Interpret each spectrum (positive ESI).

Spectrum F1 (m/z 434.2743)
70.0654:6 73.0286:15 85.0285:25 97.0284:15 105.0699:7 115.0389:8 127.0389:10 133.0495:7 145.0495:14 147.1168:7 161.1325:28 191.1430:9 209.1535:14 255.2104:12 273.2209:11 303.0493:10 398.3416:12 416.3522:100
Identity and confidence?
Small ions: 161.1325 C12H17+, 147.1168 C11H15+, 145.0495 C6H9O4+, 133.0495 C5H9O4+, 127.0389 C6H7O3+, 115.0389 C5H7O3+, 105.0699 C8H9+, 97.0284 C5H5O2+, 85.0285 C4H5O2+, 73.0286 C3H5O2+, 70.0654 C4H8N+. Retention 501 s.

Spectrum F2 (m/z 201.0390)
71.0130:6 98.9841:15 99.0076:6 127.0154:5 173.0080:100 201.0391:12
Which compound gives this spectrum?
Likely formula C8H8O6 ([M+H]+, ion C8H9O6+). Retention 510 s.
Fragment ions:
201.0391 C8H9O6+ precursor
173.0080 C6H5O6+
99.0076 C4H3O3+
71.0130 C3H3O2+

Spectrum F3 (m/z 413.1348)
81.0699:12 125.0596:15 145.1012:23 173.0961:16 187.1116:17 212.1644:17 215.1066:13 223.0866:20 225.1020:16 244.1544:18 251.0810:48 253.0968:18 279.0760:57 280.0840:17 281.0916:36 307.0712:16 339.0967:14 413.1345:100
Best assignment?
Candidate ion formulas, none certain: C21H21N2O7+ (score 0.28, explains 91%). Mass differences fit C5H8O4 to 281.0916. Small ions: 145.1012 C11H13+, 125.0596 C7H9O2+, 81.0699 C6H9+. Retention 539 s.

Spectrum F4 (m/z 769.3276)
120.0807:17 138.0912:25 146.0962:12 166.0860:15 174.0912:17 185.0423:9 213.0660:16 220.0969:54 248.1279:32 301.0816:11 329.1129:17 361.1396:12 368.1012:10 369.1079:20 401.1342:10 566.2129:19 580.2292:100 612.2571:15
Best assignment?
Small ions: 146.0962 C10H12N+, 138.0912 C8H12NO+, 120.0807 C8H10N+. Commonly read as 120.0807 (phenylalanine immonium), though other structures fit. Retention 542 s.

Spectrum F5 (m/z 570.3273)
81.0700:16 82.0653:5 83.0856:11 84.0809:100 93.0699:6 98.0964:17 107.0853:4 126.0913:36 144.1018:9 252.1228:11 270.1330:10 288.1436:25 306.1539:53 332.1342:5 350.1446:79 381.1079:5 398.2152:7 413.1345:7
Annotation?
Likely formula C29H47NO10 ([M+H]+, ion C29H48NO10+). Retention 546 s.
Fragment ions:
350.1446 C14H24NO9+
332.1342 C14H22NO8+
306.1539 C13H24NO7+
288.1436 C13H22NO6+
270.1330 C13H20NO5+
252.1228 C13H18NO4+
144.1018 C7H14NO2+
126.0913 C7H12NO+
98.0964 C6H12N+
93.0699 C7H9+
84.0809 C5H10N+
83.0856 C6H11+
82.0653 C5H8N+
81.0700 C6H9+

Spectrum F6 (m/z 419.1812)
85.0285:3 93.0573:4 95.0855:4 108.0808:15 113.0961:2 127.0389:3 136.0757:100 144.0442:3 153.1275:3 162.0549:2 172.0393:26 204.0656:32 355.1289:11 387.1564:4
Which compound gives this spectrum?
Candidate ion formulas, none certain: C21H27N2O7+ (score 0.65, explains 100%). Top candidate: [M+H]+ of C21H26N2O7. Assuming C21H27N2O7+: peaks explained: 387.1564 C20H23N2O6+, 355.1289 C19H19N2O5+, 204.0656 C11H10NO3+, 172.0393 C10H6NO2+, 136.0757 C8H10NO+, 108.0808 C7H10N+. Retention 554 s.

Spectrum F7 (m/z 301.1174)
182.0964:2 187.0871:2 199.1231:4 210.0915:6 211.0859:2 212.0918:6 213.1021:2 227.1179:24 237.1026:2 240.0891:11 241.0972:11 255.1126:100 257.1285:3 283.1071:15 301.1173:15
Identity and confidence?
Likely formula C16H16N2O4 ([M+H]+, ion C16H17N2O4+). Retention 561 s.
Fragment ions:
301.1173 C16H17N2O4+ precursor
283.1071 C16H15N2O3+
255.1126 C15H15N2O2+
241.0972 C14H13N2O2+
240.0891 C14H12N2O2+•
227.1179 C14H15N2O+
212.0918 C10H14NO4+
210.0915 C14H12NO+
199.1231 C13H15N2+
Chance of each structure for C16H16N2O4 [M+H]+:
C=CC1=C(C)C(=CC2=C(C)C(=CCC(=O)O)C(=O)N2)NC1=O (in silico) 0.05
C=CC1=C(C)C(=O)NC1=CC1=C(C)C(=CCC(=O)O)C(=O)N1 (in silico) 0.05
other 0.90

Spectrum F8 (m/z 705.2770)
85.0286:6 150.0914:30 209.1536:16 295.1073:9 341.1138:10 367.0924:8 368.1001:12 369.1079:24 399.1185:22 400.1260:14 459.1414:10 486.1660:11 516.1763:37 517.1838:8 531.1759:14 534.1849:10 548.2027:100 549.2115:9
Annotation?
Small ions: 150.0914 C9H12NO+, 85.0286 C4H5O2+. Retention 577 s.

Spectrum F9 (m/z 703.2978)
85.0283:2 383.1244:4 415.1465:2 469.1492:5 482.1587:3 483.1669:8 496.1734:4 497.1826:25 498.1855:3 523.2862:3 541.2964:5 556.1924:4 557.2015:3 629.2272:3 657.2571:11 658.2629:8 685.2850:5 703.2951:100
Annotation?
Candidate ion formulas, none certain: C37H43N4O10+ (score 0.15, explains 100%). Mass differences fit C2H6O to 657.2571. Small ions: 85.0283 C4H5O2+. Retention 587 s.

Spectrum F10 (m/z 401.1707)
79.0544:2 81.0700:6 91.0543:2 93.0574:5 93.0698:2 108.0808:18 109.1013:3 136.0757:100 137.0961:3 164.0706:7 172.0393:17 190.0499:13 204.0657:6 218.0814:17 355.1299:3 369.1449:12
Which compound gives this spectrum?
Likely formula C21H24N2O6 ([M+H]+, ion C21H25N2O6+). Likely class: Benzene and substituted derivatives. Retention 597 s.
Fragment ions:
369.1449 C20H21N2O5+
218.0814 C12H12NO3+
204.0657 C11H10NO3+
190.0499 C10H8NO3+
172.0393 C10H6NO2+
164.0706 C9H10NO2+
136.0757 C8H10NO+
108.0808 C7H10N+
81.0700 C6H9+

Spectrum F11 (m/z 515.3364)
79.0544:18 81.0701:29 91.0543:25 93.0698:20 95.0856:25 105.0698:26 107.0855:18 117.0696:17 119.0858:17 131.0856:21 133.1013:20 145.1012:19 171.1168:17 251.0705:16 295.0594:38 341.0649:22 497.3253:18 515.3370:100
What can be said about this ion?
The ion is C31H47O6+. Retention 645 s.
Fragment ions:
515.3370 C31H47O6+ precursor
497.3253 C31H45O5+
251.0705 C16H11O3+
171.1168 C13H15+
145.1012 C11H13+
133.1013 C10H13+
131.0856 C10H11+
119.0858 C9H11+
117.0696 C9H9+
107.0855 C8H11+
105.0698 C8H9+
95.0856 C7H11+
93.0698 C7H9+
91.0543 C7H7+
81.0701 C6H9+
79.0544 C6H7+

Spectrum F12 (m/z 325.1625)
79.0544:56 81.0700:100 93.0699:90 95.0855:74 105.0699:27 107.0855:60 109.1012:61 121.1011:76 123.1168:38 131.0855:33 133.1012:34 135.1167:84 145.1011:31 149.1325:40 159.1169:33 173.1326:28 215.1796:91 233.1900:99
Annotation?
Ion formula probably C15H26NaO6+. The call may need more than this one scan. Retention 663 s.
Fragment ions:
173.1326 C13H17+
159.1169 C12H15+
149.1325 C11H17+
145.1011 C11H13+
135.1167 C10H15+
133.1012 C10H13+
131.0855 C10H11+
123.1168 C9H15+
121.1011 C9H13+
109.1012 C8H13+
107.0855 C8H11+
105.0699 C8H9+
95.0855 C7H11+
93.0699 C7H9+
81.0700 C6H9+
79.0544 C6H7+

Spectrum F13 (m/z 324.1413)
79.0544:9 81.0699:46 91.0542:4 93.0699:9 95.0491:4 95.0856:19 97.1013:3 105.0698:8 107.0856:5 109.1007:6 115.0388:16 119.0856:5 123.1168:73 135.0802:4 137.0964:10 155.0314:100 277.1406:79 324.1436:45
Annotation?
Likely formula C14H23NO6 ([M+Na]+, ion C14H23NNaO6+). Retention 681 s.
Fragment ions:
324.1436 C14H23NNaO6+ precursor
155.0314 C5H8NaO4+
137.0964 C9H13O+
123.1168 C9H15+
119.0856 C9H11+
115.0388 C5H7O3+
109.1007 C8H13+
107.0856 C8H11+
105.0698 C8H9+
95.0856 C7H11+
93.0699 C7H9+
81.0699 C6H9+
79.0544 C6H7+

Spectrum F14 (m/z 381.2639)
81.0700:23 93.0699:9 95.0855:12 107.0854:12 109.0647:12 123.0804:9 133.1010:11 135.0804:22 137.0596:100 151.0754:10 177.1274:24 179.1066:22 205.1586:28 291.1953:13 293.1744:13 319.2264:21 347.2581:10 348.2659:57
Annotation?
Candidate ion formulas, none certain: C22H37O5+ (score 0.84, explains 97%). Assuming C22H37O5+: fragment formulas: 319.2264 C20H31O3+, 293.1744 C17H25O4+, 291.1953 C18H27O3+, 205.1586 C14H21O+, 179.1066 C11H15O2+, 177.1274 C12H17O+, 151.0754 C9H11O2+, 137.0596 C8H9O2+, 135.0804 C9H11O+, 133.1010 C10H13+, 123.0804 C8H11O+, 109.0647 C7H9O+, 107.0854 C8H11+, 95.0855 C7H11+, 93.0699 C7H9+, 81.0700 C6H9+. Retention 713 s.

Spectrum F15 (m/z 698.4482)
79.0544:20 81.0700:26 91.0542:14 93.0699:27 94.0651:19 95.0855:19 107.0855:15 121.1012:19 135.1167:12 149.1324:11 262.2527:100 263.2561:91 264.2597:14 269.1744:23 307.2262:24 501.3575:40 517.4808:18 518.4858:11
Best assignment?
Small ions: 149.1324 C11H17+, 135.1167 C10H15+, 121.1012 C9H13+, 107.0855 C8H11+, 95.0855 C7H11+, 94.0651 C6H8N+, 93.0699 C7H9+, 91.0542 C7H7+, 81.0700 C6H9+, 79.0544 C6H7+. Retention 788 s.

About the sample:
Sample origin: Solanum lycopersicum
Acquired on: Q Exactive
Study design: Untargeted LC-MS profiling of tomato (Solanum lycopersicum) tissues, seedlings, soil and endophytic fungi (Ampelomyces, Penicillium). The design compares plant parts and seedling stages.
Run details: time: 3 days post planting; extract: methanol-water (1:1); method: Scherzo column, positive ESI, Q Exactive; material: Seedling
Data set: Tomato Endophyte Positive Mode
